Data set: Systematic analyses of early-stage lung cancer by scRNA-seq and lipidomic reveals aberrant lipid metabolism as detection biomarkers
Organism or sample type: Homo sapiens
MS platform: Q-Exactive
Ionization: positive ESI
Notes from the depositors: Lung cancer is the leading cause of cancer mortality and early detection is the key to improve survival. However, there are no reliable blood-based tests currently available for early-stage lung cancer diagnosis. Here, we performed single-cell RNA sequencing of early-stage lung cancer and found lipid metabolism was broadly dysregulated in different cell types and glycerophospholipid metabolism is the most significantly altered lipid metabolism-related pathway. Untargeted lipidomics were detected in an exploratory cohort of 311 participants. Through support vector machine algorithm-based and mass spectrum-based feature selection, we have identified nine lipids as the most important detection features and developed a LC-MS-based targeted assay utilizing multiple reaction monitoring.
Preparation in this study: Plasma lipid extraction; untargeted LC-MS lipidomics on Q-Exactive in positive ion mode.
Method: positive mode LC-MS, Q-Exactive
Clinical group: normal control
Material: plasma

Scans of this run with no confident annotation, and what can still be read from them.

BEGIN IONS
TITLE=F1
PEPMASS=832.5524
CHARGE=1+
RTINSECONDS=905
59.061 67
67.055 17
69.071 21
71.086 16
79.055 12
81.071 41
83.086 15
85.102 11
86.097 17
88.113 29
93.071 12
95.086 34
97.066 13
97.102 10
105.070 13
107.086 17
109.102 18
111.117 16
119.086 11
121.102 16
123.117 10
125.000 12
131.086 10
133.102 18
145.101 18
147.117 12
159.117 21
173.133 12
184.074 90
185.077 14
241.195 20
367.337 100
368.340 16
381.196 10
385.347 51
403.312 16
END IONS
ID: By mass alone: 159.117 C12H15+, 133.102 C10H13+, 131.086 C10H11+, 123.117 C9H15+, 121.102 C9H13+, 119.086 C9H11+, 111.117 C8H15+, 109.102 C8H13+, 107.086 C8H11+, 105.070 C8H9+, 97.102 C7H13+, 95.086 C7H11+, 93.071 C7H9+, 88.113 C5H14N+, 86.097 C5H12N+, 85.102 C6H13+, 83.086 C6H11+, 81.071 C6H9+, 79.055 C6H7+, 71.086 C5H11+, 69.071 C5H9+, 67.055 C5H7+, 59.061 C2H7N2+.

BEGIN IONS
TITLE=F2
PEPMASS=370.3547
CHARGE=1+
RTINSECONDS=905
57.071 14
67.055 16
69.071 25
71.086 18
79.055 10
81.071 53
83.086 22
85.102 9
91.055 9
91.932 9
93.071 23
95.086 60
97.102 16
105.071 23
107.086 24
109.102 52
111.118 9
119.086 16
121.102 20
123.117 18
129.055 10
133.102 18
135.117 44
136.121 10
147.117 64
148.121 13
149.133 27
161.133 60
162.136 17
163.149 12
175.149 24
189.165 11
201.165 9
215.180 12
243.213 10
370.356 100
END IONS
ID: The ion is C27H45+. Likely class: Steroids and steroid derivatives. What was isolated is the M+1 isotope of that ion.

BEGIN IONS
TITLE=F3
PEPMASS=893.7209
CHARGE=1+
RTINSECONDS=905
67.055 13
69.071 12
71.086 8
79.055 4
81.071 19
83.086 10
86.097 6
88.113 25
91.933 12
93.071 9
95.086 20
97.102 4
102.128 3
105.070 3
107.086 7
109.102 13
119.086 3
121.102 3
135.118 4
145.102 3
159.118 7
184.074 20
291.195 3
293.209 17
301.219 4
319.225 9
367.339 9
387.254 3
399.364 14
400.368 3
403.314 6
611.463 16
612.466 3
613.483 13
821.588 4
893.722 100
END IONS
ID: By mass alone: 159.118 C12H15+, 145.102 C11H13+, 135.118 C10H15+, 121.102 C9H13+, 119.086 C9H11+, 109.102 C8H13+, 107.086 C8H11+, 105.070 C8H9+, 102.128 C6H16N+, 97.102 C7H13+, 95.086 C7H11+, 93.071 C7H9+, 88.113 C5H14N+, 86.097 C5H12N+, 83.086 C6H11+, 81.071 C6H9+, 79.055 C6H7+, 71.086 C5H11+, 69.071 C5H9+, 67.055 C5H7+.

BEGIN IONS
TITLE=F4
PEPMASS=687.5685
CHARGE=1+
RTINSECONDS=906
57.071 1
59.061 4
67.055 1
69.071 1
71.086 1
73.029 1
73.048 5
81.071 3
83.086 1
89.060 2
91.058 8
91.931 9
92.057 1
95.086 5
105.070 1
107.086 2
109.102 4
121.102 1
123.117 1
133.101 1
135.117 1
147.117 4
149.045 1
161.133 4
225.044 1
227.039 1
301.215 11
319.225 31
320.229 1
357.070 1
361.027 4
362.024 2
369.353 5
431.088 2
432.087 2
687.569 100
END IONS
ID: Probably CE 18:2;O, C45H76O3, as [M+Na]+.
Peaks:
  687.569 C45H76NaO3+ (precursor)
  319.225 C18H32NaO3+
  301.215 C18H30NaO2+
  161.133 C12H17+
  147.117 C11H15+
  109.102 C8H13+
  107.086 C8H11+
  95.086 C7H11+
  81.071 C6H9+
  73.029 C3H5O2+
  67.055 C5H7+

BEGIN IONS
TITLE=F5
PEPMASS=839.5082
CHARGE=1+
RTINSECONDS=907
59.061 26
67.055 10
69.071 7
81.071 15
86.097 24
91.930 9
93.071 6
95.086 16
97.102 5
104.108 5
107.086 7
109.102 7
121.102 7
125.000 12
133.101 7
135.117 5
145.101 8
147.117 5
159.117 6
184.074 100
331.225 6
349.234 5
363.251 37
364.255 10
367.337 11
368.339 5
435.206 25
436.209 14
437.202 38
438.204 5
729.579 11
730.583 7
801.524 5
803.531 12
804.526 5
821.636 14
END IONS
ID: Mass differences fit HCl to 803.531. By mass alone: 147.117 C11H15+, 121.102 C9H13+, 109.102 C8H13+, 107.086 C8H11+, 104.108 C5H14NO+, 97.102 C7H13+, 95.086 C7H11+, 93.071 C7H9+, 86.097 C5H12N+, 81.071 C6H9+, 69.071 C5H9+, 67.055 C5H7+, 59.061 C2H7N2+.

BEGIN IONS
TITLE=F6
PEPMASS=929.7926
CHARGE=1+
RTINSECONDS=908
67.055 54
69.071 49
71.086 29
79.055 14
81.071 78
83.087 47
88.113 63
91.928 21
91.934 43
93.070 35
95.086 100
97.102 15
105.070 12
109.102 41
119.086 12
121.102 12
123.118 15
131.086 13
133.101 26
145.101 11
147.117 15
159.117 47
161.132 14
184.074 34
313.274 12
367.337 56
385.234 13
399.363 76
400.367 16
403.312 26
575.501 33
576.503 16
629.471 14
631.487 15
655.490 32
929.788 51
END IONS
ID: By mass alone: 159.117 C12H15+, 123.118 C9H15+, 121.102 C9H13+, 119.086 C9H11+, 109.102 C8H13+, 105.070 C8H9+, 97.102 C7H13+, 95.086 C7H11+, 93.070 C7H9+, 88.113 C5H14N+, 83.087 C6H11+, 81.071 C6H9+, 79.055 C6H7+, 71.086 C5H11+, 69.071 C5H9+, 67.055 C5H7+.

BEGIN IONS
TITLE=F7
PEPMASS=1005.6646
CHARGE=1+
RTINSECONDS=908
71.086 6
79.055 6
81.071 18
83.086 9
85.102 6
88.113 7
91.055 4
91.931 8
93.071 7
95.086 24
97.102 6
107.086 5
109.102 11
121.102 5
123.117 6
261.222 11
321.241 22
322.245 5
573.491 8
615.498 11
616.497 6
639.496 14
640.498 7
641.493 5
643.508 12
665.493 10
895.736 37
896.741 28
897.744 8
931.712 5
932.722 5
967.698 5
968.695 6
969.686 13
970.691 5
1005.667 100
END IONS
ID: By mass alone: 123.117 C9H15+, 121.102 C9H13+, 109.102 C8H13+, 107.086 C8H11+, 97.102 C7H13+, 95.086 C7H11+, 93.071 C7H9+, 91.055 C7H7+, 88.113 C5H14N+, 85.102 C6H13+, 83.086 C6H11+, 81.071 C6H9+, 79.055 C6H7+, 71.086 C5H11+.

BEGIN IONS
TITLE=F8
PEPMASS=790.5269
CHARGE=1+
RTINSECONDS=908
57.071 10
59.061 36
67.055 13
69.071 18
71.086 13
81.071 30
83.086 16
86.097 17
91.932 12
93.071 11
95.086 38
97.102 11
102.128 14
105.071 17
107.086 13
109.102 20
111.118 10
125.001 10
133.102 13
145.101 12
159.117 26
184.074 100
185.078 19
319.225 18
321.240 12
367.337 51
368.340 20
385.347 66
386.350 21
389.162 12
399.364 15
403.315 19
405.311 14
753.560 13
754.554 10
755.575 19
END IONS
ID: Mass differences fit HCl to 754.554. By mass alone: 133.102 C10H13+, 111.118 C8H15+, 109.102 C8H13+, 107.086 C8H11+, 105.071 C8H9+, 102.128 C6H16N+, 97.102 C7H13+, 95.086 C7H11+, 93.071 C7H9+, 86.097 C5H12N+, 83.086 C6H11+, 81.071 C6H9+, 71.086 C5H11+, 69.071 C5H9+, 67.055 C5H7+, 59.061 C2H7N2+, 57.071 C4H9+.

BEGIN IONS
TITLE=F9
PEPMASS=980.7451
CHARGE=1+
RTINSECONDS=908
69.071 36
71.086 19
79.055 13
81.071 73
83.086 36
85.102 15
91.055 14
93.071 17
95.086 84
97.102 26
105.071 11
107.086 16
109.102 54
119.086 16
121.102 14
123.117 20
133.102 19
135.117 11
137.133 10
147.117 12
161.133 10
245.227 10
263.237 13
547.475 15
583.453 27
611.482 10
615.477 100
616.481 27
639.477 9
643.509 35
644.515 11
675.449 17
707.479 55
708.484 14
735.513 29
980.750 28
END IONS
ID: By mass alone: 161.133 C12H17+, 135.117 C10H15+, 133.102 C10H13+, 123.117 C9H15+, 121.102 C9H13+, 119.086 C9H11+, 109.102 C8H13+, 107.086 C8H11+, 105.071 C8H9+, 97.102 C7H13+, 95.086 C7H11+, 93.071 C7H9+, 91.055 C7H7+, 85.102 C6H13+, 83.086 C6H11+, 81.071 C6H9+, 79.055 C6H7+, 71.086 C5H11+, 69.071 C5H9+.

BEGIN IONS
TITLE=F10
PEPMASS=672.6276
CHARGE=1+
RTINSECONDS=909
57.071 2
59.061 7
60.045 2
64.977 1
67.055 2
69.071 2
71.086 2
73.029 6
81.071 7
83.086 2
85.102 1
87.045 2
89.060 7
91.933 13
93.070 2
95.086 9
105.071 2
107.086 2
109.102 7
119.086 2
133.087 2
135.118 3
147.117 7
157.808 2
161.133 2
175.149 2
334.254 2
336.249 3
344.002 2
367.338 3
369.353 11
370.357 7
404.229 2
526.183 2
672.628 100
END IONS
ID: The ion is C42H83NNaO3+. Likely class: Sphingolipids. Another ion of the same compound would help confirm this.
Peaks:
  672.628 C42H83NNaO3+ (precursor)
  175.149 C13H19+
  161.133 C12H17+
  147.117 C11H15+
  135.118 C10H15+
  119.086 C9H11+
  109.102 C8H13+
  107.086 C8H11+
  105.071 C8H9+
  95.086 C7H11+
  93.070 C7H9+
  87.045 C4H7O2+
  85.102 C6H13+
  83.086 C6H11+
  81.071 C6H9+
  73.029 C3H5O2+
  71.086 C5H11+
  69.071 C5H9+
  67.055 C5H7+
  60.045 C2H6NO+
  57.071 C4H9+

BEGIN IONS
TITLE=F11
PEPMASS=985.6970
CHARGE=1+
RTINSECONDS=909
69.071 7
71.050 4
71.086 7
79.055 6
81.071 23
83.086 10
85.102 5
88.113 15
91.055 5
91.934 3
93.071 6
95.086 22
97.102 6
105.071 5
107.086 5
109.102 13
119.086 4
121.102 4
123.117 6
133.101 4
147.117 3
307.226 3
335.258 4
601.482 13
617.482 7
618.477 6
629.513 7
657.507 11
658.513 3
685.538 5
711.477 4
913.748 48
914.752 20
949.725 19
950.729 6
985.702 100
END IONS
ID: Mass differences fit HCl to 949.725. By mass alone: 147.117 C11H15+, 133.101 C10H13+, 123.117 C9H15+, 121.102 C9H13+, 119.086 C9H11+, 109.102 C8H13+, 107.086 C8H11+, 105.071 C8H9+, 97.102 C7H13+, 95.086 C7H11+, 93.071 C7H9+, 91.055 C7H7+, 88.113 C5H14N+, 85.102 C6H13+, 83.086 C6H11+, 81.071 C6H9+, 79.055 C6H7+, 71.086 C5H11+, 69.071 C5H9+.

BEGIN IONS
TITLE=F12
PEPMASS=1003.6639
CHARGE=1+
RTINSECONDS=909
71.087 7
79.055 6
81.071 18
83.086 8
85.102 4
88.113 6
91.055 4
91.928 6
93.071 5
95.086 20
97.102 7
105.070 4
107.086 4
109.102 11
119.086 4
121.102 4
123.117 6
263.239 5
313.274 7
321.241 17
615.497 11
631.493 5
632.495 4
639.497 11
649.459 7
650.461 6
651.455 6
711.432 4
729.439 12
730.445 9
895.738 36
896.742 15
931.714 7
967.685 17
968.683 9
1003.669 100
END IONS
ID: By mass alone: 123.117 C9H15+, 121.102 C9H13+, 119.086 C9H11+, 109.102 C8H13+, 107.086 C8H11+, 105.070 C8H9+, 97.102 C7H13+, 95.086 C7H11+, 93.071 C7H9+, 91.055 C7H7+, 88.113 C5H14N+, 85.102 C6H13+, 83.086 C6H11+, 81.071 C6H9+, 79.055 C6H7+, 71.087 C5H11+.

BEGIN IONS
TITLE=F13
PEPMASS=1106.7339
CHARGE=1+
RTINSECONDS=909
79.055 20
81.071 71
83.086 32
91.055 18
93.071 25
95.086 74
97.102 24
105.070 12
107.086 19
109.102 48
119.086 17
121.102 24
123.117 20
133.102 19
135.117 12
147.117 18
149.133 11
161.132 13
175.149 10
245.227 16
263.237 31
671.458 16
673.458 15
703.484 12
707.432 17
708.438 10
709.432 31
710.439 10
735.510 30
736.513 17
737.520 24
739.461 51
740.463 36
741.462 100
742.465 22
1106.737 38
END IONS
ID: By mass alone: 149.133 C11H17+, 135.117 C10H15+, 133.102 C10H13+, 123.117 C9H15+, 121.102 C9H13+, 119.086 C9H11+, 109.102 C8H13+, 107.086 C8H11+, 105.070 C8H9+, 97.102 C7H13+, 95.086 C7H11+, 93.071 C7H9+, 91.055 C7H7+, 83.086 C6H11+, 81.071 C6H9+, 79.055 C6H7+. Possible markers: 91.055 (benzyl or tropylium).

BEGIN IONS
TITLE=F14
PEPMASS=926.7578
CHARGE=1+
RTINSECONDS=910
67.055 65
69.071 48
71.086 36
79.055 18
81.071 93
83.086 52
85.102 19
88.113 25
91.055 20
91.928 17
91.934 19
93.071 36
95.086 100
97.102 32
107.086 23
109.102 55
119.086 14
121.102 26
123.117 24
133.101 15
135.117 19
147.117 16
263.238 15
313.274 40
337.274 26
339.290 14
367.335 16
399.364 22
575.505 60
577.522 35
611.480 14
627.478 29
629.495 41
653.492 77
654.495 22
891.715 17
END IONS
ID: Tentative composition C61H100NO5+. Another ion of the same compound would help confirm this.
Peaks:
  653.492 C45H65O3+
  629.495 C43H65O3+
  627.478 C43H63O3+
  577.522 C37H69O4+
  575.505 C37H67O4+
  399.364 C28H47O+
  339.290 C21H39O3+
  337.274 C21H37O3+
  313.274 C19H37O3+
  263.238 C18H31O+
  147.117 C11H15+
  135.117 C10H15+
  133.101 C10H13+
  123.117 C9H15+
  121.102 C9H13+
  119.086 C9H11+
  109.102 C8H13+
  107.086 C8H11+
  97.102 C7H13+
  95.086 C7H11+
  93.071 C7H9+
  91.055 C7H7+
  88.113 C5H14N+
  85.102 C6H13+
  83.086 C6H11+
  81.071 C6H9+
  79.055 C6H7+
  71.086 C5H11+
  69.071 C5H9+
  67.055 C5H7+

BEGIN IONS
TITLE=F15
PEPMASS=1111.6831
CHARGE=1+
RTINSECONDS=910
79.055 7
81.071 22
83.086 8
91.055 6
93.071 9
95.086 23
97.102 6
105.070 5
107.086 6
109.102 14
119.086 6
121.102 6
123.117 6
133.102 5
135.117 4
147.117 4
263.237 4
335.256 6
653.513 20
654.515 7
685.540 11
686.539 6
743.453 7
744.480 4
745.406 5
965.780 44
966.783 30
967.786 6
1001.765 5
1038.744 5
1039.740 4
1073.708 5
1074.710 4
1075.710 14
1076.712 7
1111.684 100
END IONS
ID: Mass differences fit HCl to 1075.710. By mass alone: 147.117 C11H15+, 133.102 C10H13+, 123.117 C9H15+, 121.102 C9H13+, 119.086 C9H11+, 109.102 C8H13+, 107.086 C8H11+, 105.070 C8H9+, 97.102 C7H13+, 95.086 C7H11+, 93.071 C7H9+, 91.055 C7H7+, 83.086 C6H11+, 81.071 C6H9+, 79.055 C6H7+.

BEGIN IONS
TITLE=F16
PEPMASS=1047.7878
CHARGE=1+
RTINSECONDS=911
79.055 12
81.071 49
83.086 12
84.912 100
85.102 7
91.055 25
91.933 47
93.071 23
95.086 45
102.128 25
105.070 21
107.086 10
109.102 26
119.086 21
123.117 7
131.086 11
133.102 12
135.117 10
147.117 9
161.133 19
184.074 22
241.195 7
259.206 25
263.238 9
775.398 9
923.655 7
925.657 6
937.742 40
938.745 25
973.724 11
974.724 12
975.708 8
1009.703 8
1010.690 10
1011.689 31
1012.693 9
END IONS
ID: By mass alone: 133.102 C10H13+, 131.086 C10H11+, 123.117 C9H15+, 109.102 C8H13+, 107.086 C8H11+, 105.070 C8H9+, 102.128 C6H16N+, 95.086 C7H11+, 93.071 C7H9+, 91.055 C7H7+, 85.102 C6H13+, 83.086 C6H11+, 81.071 C6H9+, 79.055 C6H7+. Possible markers: 91.055 (benzyl or tropylium).
